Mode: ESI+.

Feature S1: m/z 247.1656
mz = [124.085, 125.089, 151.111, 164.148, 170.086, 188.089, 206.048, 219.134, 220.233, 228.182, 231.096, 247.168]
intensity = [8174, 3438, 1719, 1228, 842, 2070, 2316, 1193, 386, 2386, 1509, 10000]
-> The ion is C12H19N6+. A better scan would help confirm this. RT 537 s.

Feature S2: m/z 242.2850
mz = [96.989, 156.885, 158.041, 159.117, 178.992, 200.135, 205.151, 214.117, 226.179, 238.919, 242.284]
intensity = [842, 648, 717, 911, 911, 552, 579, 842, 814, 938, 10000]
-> Best ion formula, uncertain: C16H36N+. A better scan would help confirm this. RT 537 s.

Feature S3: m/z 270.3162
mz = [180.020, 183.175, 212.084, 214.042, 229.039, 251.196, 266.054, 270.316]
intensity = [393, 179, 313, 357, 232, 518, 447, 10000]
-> Best ion formula, uncertain: C18H40N+. RT 538 s.

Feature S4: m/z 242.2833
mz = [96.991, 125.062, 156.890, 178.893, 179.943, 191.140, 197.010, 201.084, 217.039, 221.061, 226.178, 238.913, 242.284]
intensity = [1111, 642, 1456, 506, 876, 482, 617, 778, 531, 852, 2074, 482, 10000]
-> Best ion formula, uncertain: C16H36N+. RT 539 s.

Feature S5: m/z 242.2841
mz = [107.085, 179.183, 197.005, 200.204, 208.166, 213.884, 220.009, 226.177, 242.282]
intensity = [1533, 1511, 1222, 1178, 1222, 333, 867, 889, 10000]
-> Best ion formula, uncertain: C16H36N+. RT 541 s.

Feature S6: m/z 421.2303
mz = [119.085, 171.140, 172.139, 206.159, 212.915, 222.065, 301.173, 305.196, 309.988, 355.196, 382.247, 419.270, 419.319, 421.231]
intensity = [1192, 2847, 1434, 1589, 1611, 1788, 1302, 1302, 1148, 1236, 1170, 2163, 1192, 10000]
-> Best ion formula, uncertain: C18H39NaO7P+. This ion alone may not settle the call. RT 541 s.

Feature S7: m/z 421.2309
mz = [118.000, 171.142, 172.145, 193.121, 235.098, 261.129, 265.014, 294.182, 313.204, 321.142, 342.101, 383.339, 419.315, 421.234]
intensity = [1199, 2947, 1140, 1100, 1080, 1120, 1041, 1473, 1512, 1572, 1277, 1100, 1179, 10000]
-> Best ion formula, uncertain: C18H39NaO7P+. This ion alone may not settle the call. RT 543 s.

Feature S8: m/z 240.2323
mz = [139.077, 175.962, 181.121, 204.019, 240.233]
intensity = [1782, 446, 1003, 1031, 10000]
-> Best ion formula, uncertain: C15H30NO+. A better scan would help confirm this. RT 548 s.

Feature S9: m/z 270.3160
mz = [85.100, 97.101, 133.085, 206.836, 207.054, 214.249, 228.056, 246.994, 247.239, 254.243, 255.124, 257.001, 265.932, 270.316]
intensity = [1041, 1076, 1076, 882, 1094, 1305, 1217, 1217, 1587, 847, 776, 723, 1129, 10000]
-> Best ion formula, uncertain: C18H40N+. A better scan would help confirm this. RT 549 s.

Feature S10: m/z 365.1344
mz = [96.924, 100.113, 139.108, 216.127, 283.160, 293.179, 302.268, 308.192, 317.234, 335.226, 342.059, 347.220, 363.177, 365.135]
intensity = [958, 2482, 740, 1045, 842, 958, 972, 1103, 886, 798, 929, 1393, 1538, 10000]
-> Best ion formula, uncertain: C20H22NaO5+. A better scan would help confirm this. RT 551 s.

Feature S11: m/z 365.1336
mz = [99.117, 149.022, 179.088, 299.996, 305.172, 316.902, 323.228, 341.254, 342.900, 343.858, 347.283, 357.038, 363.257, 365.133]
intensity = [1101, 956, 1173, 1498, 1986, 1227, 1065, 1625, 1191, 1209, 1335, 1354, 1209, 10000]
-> Best ion formula, uncertain: C20H22NaO5+. A better scan would help confirm this. Some main peaks are unassigned, so the spectrum may be mixed. RT 552 s.

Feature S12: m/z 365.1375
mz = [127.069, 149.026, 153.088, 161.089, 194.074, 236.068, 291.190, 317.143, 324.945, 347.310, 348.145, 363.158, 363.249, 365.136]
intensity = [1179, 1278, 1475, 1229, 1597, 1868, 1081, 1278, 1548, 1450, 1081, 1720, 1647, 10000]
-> Best ion formula, uncertain: C20H22NaO5+. This ion alone may not settle the call. RT 554 s.

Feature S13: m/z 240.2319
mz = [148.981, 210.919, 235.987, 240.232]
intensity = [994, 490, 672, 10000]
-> Best ion formula, uncertain: C15H30NO+. RT 556 s.

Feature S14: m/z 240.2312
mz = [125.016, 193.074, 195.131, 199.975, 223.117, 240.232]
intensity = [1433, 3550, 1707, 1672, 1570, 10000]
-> Best ion formula, uncertain: C15H30NO+. A better scan would help confirm this. RT 556 s.

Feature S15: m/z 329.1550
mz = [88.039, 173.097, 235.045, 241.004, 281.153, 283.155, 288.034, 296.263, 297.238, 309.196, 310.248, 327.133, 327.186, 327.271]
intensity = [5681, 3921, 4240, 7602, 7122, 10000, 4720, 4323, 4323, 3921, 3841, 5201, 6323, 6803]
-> Mass differences fit CH4S to 281.153. Fragments with one fitting formula: 88.039 C3H6NO2+. No formula scored well. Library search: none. RT 559 s.

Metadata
MS platform: maXis
Sample metadata: run type: blank
Project: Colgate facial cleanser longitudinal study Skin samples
Tags: Facial cleanser, skin, temporal
Accession: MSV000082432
